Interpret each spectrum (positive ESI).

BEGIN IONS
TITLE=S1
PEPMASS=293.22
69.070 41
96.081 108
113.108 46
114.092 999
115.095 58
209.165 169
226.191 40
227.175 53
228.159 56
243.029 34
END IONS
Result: Low-mass fragments fit 114.092 C6H12NO+, 96.081 C6H10N+. RT 1.9 min.

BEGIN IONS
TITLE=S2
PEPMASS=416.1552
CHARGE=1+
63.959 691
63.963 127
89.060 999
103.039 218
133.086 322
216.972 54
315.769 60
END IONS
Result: Low-mass fragments fit 133.086 C6H13O3+, 103.039 C4H7O3+, 89.060 C4H9O2+. Commonly read as 133.086 (polyethylene glycol unit), 89.060 (polyethylene glycol unit), though other structures fit. RT 1.7 min.

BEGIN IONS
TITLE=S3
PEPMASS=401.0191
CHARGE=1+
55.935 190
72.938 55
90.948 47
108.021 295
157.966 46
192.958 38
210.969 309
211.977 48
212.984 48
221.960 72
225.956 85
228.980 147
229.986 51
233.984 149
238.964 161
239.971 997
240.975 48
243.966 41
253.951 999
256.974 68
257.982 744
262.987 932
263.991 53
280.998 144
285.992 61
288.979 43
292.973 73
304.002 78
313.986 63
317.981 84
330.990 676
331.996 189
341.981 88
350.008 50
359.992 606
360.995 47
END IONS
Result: Reads as inorganic or metal-containing ion. Confidence 0.80. RT 0.9 min.

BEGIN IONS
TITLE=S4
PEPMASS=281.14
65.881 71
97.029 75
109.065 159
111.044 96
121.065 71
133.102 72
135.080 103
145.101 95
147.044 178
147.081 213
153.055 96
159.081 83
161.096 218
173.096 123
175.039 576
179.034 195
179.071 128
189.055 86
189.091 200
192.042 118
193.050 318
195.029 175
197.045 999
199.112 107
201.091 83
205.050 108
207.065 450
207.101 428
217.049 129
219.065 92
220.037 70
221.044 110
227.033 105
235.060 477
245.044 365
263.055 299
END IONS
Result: Low-mass fragments fit 161.096 C11H13O+, 153.055 C8H9O3+, 145.101 C11H13+, 135.080 C9H11O+, 133.102 C10H13+, 121.065 C8H9O+, 111.044 C6H7O2+, 109.065 C7H9O+, 97.029 C5H5O2+. RT 1.3 min.

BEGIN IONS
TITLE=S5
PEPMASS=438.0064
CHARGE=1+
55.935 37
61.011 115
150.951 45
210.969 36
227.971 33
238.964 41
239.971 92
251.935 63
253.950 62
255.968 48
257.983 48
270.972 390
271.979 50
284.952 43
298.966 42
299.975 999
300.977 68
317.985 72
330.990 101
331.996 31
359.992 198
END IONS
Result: Reads as inorganic or metal-containing ion. Confidence 0.80. RT 0.9 min.

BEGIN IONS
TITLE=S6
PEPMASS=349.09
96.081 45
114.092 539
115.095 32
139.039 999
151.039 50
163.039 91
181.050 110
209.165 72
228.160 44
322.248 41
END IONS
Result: Low-mass fragments fit 139.039 C7H7O3+, 114.092 C6H12NO+. RT 1.8 min.

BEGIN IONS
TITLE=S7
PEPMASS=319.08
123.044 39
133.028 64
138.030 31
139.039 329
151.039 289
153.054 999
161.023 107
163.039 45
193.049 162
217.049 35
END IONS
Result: Low-mass fragments fit 153.054 C8H9O3+, 151.039 C8H7O3+, 139.039 C7H7O3+. RT 1.4 min.

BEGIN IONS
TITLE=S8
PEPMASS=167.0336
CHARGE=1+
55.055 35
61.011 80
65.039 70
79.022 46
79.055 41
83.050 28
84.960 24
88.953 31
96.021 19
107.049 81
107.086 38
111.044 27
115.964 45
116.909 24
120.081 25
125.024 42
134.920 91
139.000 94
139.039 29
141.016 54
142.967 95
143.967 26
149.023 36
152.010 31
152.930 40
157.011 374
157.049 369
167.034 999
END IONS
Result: Low-mass fragments fit 125.024 C6H5O3+, 111.044 C6H7O2+, 107.049 C7H7O+, 83.050 C5H7O+, 79.055 C6H7+, 65.039 C5H5+. RT 2.1 min.

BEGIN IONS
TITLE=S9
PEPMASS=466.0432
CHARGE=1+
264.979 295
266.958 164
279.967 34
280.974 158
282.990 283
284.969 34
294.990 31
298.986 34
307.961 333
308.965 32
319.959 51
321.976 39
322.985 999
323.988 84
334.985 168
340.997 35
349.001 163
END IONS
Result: Reads as inorganic or metal-containing ion. Confidence 0.80. RT 1.8 min.

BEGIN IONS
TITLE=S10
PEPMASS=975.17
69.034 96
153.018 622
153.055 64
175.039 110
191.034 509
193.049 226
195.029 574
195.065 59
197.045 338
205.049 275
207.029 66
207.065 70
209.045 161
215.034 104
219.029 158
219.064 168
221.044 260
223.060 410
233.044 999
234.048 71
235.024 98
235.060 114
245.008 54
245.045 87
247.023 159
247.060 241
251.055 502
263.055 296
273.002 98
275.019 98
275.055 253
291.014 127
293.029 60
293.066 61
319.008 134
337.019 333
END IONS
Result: Low-mass fragments fit 153.055 C8H9O3+, 153.018 C7H5O4+, 69.034 C4H5O+. RT 1.7 min.

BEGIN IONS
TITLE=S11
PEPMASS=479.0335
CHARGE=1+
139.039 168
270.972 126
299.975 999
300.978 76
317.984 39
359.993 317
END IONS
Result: Reads as inorganic or metal-containing ion. Confidence 0.80. RT 0.9 min.

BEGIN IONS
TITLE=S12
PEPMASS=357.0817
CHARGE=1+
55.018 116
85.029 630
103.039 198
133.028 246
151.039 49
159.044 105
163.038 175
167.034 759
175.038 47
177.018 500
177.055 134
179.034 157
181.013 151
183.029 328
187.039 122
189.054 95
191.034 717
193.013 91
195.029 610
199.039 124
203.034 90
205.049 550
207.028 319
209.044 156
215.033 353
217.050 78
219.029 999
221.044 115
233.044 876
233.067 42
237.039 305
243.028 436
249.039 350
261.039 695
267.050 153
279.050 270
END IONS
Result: Low-mass fragments fit 103.039 C4H7O3+, 85.029 C4H5O2+, 55.018 C3H3O+. RT 1.3 min.

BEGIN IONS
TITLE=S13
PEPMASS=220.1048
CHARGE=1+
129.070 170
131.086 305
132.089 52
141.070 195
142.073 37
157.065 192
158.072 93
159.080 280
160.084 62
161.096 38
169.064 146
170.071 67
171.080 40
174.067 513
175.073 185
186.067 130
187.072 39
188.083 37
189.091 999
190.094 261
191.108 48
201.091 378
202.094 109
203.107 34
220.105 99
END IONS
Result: Ion formula C13H15O3+; adduct and structure open. The selected precursor is its M+1 isotope peak. Confidence 0.98. RT 2.1 min.

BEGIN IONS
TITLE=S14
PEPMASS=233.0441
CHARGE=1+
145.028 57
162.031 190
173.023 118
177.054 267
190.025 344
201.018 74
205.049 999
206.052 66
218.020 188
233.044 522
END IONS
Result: Not annotated. RT 1.7 min.

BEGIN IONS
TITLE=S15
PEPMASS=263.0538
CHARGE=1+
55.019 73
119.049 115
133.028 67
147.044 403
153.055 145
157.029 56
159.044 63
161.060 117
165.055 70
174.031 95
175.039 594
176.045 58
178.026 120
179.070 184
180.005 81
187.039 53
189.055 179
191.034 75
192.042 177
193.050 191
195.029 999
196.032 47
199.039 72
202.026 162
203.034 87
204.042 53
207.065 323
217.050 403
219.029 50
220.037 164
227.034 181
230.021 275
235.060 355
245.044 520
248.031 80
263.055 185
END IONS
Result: Low-mass fragments fit 153.055 C8H9O3+. RT 1.7 min.

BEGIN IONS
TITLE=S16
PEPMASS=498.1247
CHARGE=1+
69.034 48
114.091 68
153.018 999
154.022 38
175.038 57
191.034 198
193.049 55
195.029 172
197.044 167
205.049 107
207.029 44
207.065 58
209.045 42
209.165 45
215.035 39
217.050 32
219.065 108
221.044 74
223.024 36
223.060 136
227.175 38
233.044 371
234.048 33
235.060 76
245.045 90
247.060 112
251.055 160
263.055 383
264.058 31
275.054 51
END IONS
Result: Low-mass fragments fit 114.091 C6H12NO+. RT 1.7 min.

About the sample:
Species: Euphorbiaceae
Acquired on: Q-Exactive Plus
Preparation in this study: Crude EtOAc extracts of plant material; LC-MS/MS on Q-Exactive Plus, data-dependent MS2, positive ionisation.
Method: Q-Exactive Plus, ddMS2, positive mode
Material: plant crude extract
Setting: New Caledonia
Extract: ethyl acetate
Study: New Caledonian Euphorbiaceae part2
Repository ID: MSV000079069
